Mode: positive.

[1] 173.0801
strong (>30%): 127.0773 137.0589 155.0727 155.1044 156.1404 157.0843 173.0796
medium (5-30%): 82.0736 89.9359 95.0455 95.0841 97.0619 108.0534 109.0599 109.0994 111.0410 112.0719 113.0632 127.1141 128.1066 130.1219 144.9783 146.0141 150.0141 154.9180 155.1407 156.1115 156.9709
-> Ion formula C8H13O4+; adduct and structure open. This scan alone may not settle the call. Much of the strong signal is not assigned to this ion. RT 101 s.

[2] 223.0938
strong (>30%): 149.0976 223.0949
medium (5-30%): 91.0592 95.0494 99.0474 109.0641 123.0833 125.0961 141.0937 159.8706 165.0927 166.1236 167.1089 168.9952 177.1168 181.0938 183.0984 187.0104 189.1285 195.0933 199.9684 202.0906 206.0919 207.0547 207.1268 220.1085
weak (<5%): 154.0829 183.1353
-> Ion formula probably C10H16NaO4+. The call may need more than this one scan. RT 92 s.

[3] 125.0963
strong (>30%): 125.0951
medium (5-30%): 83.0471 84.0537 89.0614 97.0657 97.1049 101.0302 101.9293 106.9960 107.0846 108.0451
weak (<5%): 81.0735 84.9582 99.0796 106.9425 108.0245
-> Ion formula C8H13O+; adduct and structure open. RT 88 s.

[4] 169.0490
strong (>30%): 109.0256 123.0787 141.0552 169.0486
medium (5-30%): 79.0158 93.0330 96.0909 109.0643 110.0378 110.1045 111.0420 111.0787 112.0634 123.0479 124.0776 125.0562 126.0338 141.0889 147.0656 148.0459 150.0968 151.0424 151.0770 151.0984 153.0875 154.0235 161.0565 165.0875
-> Ion formula C8H9O4+; adduct and structure open. This scan alone may not settle the call. Much of the strong signal is not assigned to this ion. RT 115 s.

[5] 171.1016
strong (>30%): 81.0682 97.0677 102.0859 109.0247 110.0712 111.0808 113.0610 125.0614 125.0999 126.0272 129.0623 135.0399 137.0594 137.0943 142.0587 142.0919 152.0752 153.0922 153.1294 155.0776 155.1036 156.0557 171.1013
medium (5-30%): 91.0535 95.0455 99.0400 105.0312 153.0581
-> Ion formula probably C9H15O3+. This scan alone may not settle the call. Much of the strong signal is not assigned to this ion. RT 93 s.

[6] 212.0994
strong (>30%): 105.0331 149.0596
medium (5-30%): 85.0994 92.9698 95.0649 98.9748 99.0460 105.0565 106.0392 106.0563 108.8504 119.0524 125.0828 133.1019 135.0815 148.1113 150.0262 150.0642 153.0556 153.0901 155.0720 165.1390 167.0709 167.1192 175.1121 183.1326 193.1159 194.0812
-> Low-mass fragments fit 135.0815 C9H11O+, 133.1019 C10H13+. Formula: undetermined. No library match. RT 93 s.

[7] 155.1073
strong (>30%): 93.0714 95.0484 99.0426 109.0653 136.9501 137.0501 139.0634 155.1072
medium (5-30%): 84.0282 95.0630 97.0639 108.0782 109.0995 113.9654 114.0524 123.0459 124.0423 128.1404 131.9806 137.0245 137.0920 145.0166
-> Likely formula C9H14O2 ([M+H]+, ion C9H15O2+). RT 99 s.

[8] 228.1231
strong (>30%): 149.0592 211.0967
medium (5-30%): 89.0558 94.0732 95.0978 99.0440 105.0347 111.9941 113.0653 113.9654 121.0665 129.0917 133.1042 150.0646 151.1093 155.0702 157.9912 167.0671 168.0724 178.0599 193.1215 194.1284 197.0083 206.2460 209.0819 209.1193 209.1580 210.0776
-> Ion formula C11H18NO4+; adduct and structure open. Much of the strong signal is not assigned to this ion. RT 100 s.

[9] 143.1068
strong (>30%): 125.0966 [C8H13O+ loss of H2O] 143.1056 [C8H15O2+ precursor]
medium (5-30%): 85.0623 97.0168 97.0646 [C6H9O+ loss of C2H6O] 97.1068 97.9962 98.0573 99.0805 [C6H11O+ loss of C2H4O] 107.0844 108.0885 109.0641 [C7H9O+ loss of CH6O] 115.0757 [C6H11O2+ loss of C2H4] 123.0502 125.0694
-> Likely formula C8H14O2 ([M+H]+, ion C8H15O2+). Estimated probability 0.89. RT 115 s.
Ranked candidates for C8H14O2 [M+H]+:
CCCC1CCCC(=O)O1 21%
1,5-dimethyl-6,7-dioxabicyclo[3.2.1]octane, CC12CCCC(C)(C1)OO2 7%
4-(oxolan-2-yl)but-3-en-1-ol, OCCC=CC1CCCO1 4%
none of these 68%

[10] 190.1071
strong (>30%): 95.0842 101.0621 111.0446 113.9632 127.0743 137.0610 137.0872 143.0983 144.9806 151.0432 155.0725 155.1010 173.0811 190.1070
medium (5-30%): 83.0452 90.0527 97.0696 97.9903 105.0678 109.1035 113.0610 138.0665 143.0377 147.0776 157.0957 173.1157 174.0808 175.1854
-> Ion formula C8H16NO4+; adduct and structure open. RT 104 s.

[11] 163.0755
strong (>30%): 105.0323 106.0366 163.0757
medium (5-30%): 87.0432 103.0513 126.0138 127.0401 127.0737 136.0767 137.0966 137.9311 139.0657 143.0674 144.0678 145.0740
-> Likely formula C10H10O2 ([M+H]+, ion C10H11O2+). RT 88 s.

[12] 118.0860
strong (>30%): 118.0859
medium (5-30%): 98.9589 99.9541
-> Ion formula probably C5H12NO2+. RT 103 s.

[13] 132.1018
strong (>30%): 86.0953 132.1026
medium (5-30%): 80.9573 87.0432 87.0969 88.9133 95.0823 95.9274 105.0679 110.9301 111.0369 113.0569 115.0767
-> Ion formula C6H14NO2+; adduct and structure open. This scan alone may not settle the call. RT 118 s.

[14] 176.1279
strong (>30%): 141.0901 [C8H13O2+ loss of H2O + NH3] 159.1013 [C8H15O3+ loss of NH3]
medium (5-30%): 83.0816 88.0756 [C4H10NO+ loss of C4H8O2] 95.0862 [C7H11+ loss of CH7NO3] 97.0646 [C6H9O+ loss of C2H9NO2] 99.0792 99.0975 101.0562 101.8491 103.0361 109.1015 113.0695 113.0946 123.0811 [C8H11O+ loss of 2 H2O + NH3] 125.0962 134.9406 135.1185 141.1150 142.0939 142.9748 143.1040 157.0836 161.0617 174.0351
-> Likely formula C8H17NO3 ([M+H]+, ion C8H18NO3+). Estimated probability 0.82. RT 99 s.

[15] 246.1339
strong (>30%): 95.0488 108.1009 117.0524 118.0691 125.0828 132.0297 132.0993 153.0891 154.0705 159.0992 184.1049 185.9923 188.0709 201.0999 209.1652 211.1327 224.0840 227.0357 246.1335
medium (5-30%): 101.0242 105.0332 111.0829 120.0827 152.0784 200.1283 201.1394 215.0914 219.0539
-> Ion formula probably C11H20NO5+. This scan alone may not settle the call. RT 111 s.

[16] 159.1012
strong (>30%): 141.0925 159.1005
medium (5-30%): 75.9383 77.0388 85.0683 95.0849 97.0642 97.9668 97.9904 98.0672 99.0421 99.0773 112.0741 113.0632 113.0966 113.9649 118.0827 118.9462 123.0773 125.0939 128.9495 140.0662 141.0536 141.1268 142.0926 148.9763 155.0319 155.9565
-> Ion formula probably C8H15O3+. RT 99 s.

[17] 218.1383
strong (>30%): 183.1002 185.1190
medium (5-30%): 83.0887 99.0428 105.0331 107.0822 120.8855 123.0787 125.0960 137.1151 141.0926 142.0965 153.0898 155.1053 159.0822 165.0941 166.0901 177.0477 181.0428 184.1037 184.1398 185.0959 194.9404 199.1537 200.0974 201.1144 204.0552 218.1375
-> Ion formula C10H20NO4+; adduct and structure open. This scan alone may not settle the call. Much of the strong signal is not assigned to this ion. RT 95 s.

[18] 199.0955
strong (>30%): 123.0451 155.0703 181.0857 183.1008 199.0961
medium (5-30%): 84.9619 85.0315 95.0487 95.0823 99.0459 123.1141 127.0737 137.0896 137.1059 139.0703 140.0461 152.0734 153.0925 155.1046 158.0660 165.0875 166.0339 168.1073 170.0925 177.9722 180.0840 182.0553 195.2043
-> Ion formula C10H15O4+; adduct and structure open. This scan alone may not settle the call. Much of the strong signal is not assigned to this ion. RT 97 s.

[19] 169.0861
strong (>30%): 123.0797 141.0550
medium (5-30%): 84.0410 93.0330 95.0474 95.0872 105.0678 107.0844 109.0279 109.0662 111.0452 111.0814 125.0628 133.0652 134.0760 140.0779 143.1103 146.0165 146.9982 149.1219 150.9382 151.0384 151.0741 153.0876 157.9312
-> Losses from the precursor: H2O to 151.0741, C2H4 to 141.0550, 2 H2O to 133.0652, CH2O2 to 123.0797. Ranked ion formulas (unconfirmed): C9H13O3+ (31% of fragment height). The first would be C9H12O3 as [M+H]+. Assuming C9H13O3+: peaks explained: 141.0550 C7H9O3+, 133.0652 C9H9O+, 123.0797 C8H11O+, 111.0814 C7H11O+, 109.0279 C6H5O2+, 93.0330 C6H5O+. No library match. RT 105 s.

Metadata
Source: Homo sapiens
Acquired on: maXis
Preparation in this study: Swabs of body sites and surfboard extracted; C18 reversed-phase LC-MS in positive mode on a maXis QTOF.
Material: skin swab: Mouth
Method: C18 reversed phase, positive mode, maXis
Project: Surferbiome Ireland
MassIVE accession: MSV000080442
